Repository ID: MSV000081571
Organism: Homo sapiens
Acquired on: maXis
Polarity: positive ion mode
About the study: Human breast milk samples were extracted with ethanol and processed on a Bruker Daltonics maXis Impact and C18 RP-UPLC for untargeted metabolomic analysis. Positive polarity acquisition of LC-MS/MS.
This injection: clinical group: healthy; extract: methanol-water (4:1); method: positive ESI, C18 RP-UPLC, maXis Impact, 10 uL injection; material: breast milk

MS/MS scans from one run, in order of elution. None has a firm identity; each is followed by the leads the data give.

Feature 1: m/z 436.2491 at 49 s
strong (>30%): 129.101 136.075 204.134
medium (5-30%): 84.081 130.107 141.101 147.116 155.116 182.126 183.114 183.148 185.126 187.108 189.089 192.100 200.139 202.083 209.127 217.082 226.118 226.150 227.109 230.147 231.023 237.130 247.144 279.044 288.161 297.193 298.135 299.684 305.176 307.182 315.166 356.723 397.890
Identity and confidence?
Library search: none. No confident formula. Low-mass fragments fit 147.116 C11H15+, 84.081 C5H10N+. Commonly read as 84.081 (lysine or pipecolate immonium), though other structures fit.

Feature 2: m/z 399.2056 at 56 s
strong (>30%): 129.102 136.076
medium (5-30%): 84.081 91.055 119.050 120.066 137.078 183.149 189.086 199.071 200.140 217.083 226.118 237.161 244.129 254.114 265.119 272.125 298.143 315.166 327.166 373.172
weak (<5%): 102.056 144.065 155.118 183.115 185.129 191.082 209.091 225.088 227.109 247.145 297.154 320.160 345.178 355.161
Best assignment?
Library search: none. No confident formula. Low-mass fragments fit 136.076 C8H10NO+, 120.066 C4H10NO3+, 84.081 C5H10N+. Commonly read as 136.076 (tyrosine immonium), though other structures fit.

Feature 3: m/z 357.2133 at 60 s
strong (>30%): 86.096 [C5H12N+] 116.071 [C5H10NO2+] 131.118 [C6H15N2O+] 208.097 [C11H14NO3+] 209.099 225.123 [C11H17N2O3+] 226.117 227.102 [C10H15N2O4+] 242.149 [C11H20N3O3+]
medium (5-30%): 84.043 [C4H6NO+] 96.039 101.068 110.077 117.081 124.038 [C6H6NO2+] 124.079 129.061 131.158 132.119 145.049 [C6H9O4+] 152.107 [C9H14NO+] 170.135 178.149 180.103 181.097 [C9H13N2O2+] 193.110 197.132 203.093 214.161 223.054 228.124 235.019 239.155 261.170 270.795 336.158
Which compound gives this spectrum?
Likely formula C16H28N4O5 ([M+H]+, ion C16H29N4O5+). Class: Carboxylic acids and derivatives. (p = 0.94)

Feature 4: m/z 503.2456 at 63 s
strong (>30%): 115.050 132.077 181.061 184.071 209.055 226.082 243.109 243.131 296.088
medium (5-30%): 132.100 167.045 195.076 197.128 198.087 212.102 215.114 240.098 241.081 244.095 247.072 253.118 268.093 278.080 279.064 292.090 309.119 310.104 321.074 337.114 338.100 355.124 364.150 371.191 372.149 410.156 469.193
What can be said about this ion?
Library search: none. No confident formula. Low-mass fragments fit 115.050 C4H7N2O2+.

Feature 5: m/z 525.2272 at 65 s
strong (>30%): 283.101 412.145 525.225 [precursor]
medium (5-30%): 165.102 [C9H13N2O+] 168.073 169.054 172.159 172.939 187.028 199.125 226.080 [C7H13N3NaO4+] 236.063 243.113 [C14H15N2O2+] 248.065 259.041 263.127 265.094 266.114 273.119 284.103 319.149 366.137 [C13H21N5NaO6+] 367.037 367.135 379.214 392.090 394.130 395.116 [C14H20N4NaO8+] 413.143 438.660 445.133 508.196
weak (<5%): 135.066 [C6H7N4+] 185.081 [C9H13O4+] 244.125 [C5H18N5O6+] 273.043
Which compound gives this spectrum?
Likely formula C20H34N6O9 ([M+Na]+, ion C20H34N6NaO9+). Another ion of the same compound would help confirm this. (p = 0.86)

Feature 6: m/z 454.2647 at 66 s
strong (>30%): 244.129 [C10H18N3O4+] 341.180 345.172
medium (5-30%): 86.034 98.061 [C5H8NO+] 115.085 116.071 [C5H10NO2+] 126.054 129.101 [C6H13N2O+] 130.053 131.004 147.078 183.151 184.145 195.115 198.125 210.087 [C9H12N3O3+] 226.117 227.102 [C10H15N2O4+] 229.152 230.113 [C9H16N3O4+] 231.093 245.132 270.100 272.116 279.135 [C14H19N2O4+] 283.993 292.069 296.998 303.021 328.150 [C14H22N3O6+] 342.194 344.143 365.115
weak (<5%): 187.075 [C12H11O2+] 252.024
What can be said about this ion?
Likely formula C21H35N5O6 ([M+H]+, ion C21H36N5O6+). (p = 0.78)

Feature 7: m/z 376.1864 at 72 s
strong (>30%): 116.071 [C5H10NO2+] 136.075 [C8H10NO+] 233.129 [C13H17N2O2+]
medium (5-30%): 137.078 234.131 261.124 [C14H17N2O3+] 279.133 [C14H19N2O4+ loss of C5H7NO]
weak (<5%): 91.055 110.070 116.114 117.077 119.048 119.097 132.106 139.046 145.999 147.031 147.049 148.054 164.070 167.023 220.093 229.960 235.135 240.006 258.126 262.118 275.947 279.177 281.863 287.069 305.138 335.161 337.063 352.993 354.038
What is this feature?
Tentatively Pro-Tyr-Pro, O=C(NC(Cc1ccc(O)cc1)C(=O)N1CCCC1C(=O)O)C1CCCN1 or a related isomer (C19H25N3O5, [M+H]+). (p = 0.52).
Candidates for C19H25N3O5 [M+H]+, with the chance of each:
0.35 Pro-Tyr-Pro, O=C(NC(Cc1ccc(O)cc1)C(=O)N1CCCC1C(=O)O)C1CCCN1
0.15 Tyr-Pro-Pro, NC(Cc1ccc(O)cc1)C(=O)N1CCCC1C(=O)N1CCCC1C(=O)O
0.50 not listed

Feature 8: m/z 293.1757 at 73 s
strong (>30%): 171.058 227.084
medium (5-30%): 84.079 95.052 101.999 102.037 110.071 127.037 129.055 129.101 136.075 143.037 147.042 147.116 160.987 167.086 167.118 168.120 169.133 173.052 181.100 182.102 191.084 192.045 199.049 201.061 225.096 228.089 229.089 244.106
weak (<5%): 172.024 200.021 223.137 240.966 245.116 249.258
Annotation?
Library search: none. No confident formula. Low-mass fragments fit 147.116 C11H15+, 129.055 C6H9O3+, 110.071 C5H8N3+.

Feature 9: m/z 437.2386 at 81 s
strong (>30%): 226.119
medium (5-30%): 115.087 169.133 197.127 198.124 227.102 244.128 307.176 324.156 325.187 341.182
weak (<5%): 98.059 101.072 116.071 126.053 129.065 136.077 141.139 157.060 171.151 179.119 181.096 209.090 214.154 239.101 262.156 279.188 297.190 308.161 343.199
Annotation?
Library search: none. Tentative formulas, best first: C21H33N4O6+ (score 0.09, explains 88%). Low-mass fragments fit 115.087 C5H11N2O+.

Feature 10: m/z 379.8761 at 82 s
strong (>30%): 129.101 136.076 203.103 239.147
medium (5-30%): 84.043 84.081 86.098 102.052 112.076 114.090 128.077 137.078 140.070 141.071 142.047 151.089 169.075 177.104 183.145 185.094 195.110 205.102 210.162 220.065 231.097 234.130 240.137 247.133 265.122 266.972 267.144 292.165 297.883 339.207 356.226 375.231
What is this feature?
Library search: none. No confident formula. Low-mass fragments fit 136.076 C8H10NO+, 112.076 C6H10NO+, 84.081 C5H10N+. Commonly read as 136.076 (tyrosine immonium), 84.081 (lysine or pipecolate immonium), though other structures fit.

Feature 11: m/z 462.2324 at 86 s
strong (>30%): 365.178 [C15H26N4NaO5+ loss of C5H7NO] 462.233 [precursor]
medium (5-30%): 169.062 [C10H10NaO+] 237.119 [C7H17N4O5+] 266.115 319.174 [C14H24N4NaO3+] 320.174 347.172 [C17H23N4O4+] 366.175
weak (<5%): 84.082 129.064 129.100 151.050 [C7H7N2O2+] 169.130 176.042 179.043 [C6H8N2NaO3+] 197.128 199.196 204.130 219.109 [C7H15N4O4+] 220.113 226.117 236.139 [C12H18N3O2+] 249.085 [C10H14N2NaO4+] 296.099 301.130 321.162 324.151 330.165 [C14H24N3O6+] 348.152 [C15H23N3NaO5+] 349.153 350.150 353.146 363.163 [C15H24N4NaO5+ loss of C5H9NO] 385.134 458.563
What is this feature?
Tentative composition C20H33N5NaO6+. (p = 0.83)

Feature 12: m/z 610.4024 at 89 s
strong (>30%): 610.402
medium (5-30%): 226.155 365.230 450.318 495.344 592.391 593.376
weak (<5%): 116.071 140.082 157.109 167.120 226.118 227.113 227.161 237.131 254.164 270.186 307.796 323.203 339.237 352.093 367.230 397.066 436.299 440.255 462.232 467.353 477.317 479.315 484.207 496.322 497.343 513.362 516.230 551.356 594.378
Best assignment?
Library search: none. No confident formula. Precursor loses NH3 to 593.376, H2O to 592.391. Low-mass fragments fit 116.071 C5H10NO2+.

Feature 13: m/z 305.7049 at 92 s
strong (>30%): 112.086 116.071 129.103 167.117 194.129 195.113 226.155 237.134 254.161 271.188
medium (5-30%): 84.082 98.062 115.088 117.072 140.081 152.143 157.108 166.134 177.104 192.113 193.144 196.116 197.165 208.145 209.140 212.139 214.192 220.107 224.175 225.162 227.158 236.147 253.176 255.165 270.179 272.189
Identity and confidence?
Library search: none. No confident formula.

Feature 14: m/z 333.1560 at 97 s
strong (>30%): 188.071 [C11H10NO2+]
medium (5-30%): 84.045 [C4H6NO+] 130.065 [C9H8N+] 132.082 144.082 146.059 [C9H8NO+] 159.092 [C10H11N2+] 170.059 [C11H8NO+] 189.073 225.101 [C14H13N2O+] 269.139 [C15H17N4O+ loss of CH2O2 + H2O] 270.124 [C15H16N3O2+ loss of CH5NO2] 315.146 [C16H19N4O3+ loss of H2O]
weak (<5%): 86.099 103.052 117.056 118.064 125.070 130.095 133.086 142.069 147.064 149.057 154.006 158.083 160.132 169.078 180.083 187.088 198.087 205.101 209.086 226.106 252.118 271.107 316.151
What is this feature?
Tentatively Glutaminyl-tryptophan, NC(=O)CCC(N)C(=O)NC(Cc1c[nH]c2ccccc12)C(=O)O or a related isomer (C16H20N4O4, [M+H]+). Class: Carboxylic acids and derivatives. (p = 0.61).
Candidates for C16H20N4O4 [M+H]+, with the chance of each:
0.61 Glutaminyl-tryptophan, NC(=O)CCC(N)C(=O)NC(Cc1c[nH]c2ccccc12)C(=O)O
0.04 NC(=O)C(N)CCC(=O)NC(Cc1c[nH]c2ccccc12)C(=O)O
0.35 not listed

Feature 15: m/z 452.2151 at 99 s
strong (>30%): 116.072 181.094 191.080 207.098 [C7H15N2O5+] 208.107 [C10H14N3O2+] 209.091 [C10H13N2O3+] 227.104 [C10H15N2O4+] 337.150 [C15H21N4O5+]
medium (5-30%): 98.100 101.067 129.102 [C6H13N2O+] 136.076 [C8H10NO+] 163.085 [C7H9N5+•] 180.005 182.100 186.121 226.113 228.104 236.063 [C5H10N5O6+] 244.995 246.104 261.890 271.101 274.126 293.132 307.099 319.137 320.122 [C15H18N3O5+] 333.693 362.927 380.657 406.072 414.675 422.665 434.026 434.197
What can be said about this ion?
Tentative composition C20H30N5O7+. (p = 0.55)

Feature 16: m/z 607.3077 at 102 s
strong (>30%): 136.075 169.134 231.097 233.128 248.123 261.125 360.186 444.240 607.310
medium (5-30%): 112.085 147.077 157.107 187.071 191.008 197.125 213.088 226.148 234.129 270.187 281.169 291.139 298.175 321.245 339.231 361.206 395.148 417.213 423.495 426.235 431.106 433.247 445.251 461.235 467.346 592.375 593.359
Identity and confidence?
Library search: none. No confident formula. Low-mass fragments fit 169.134 C9H17N2O+, 147.077 C5H11N2O3+.
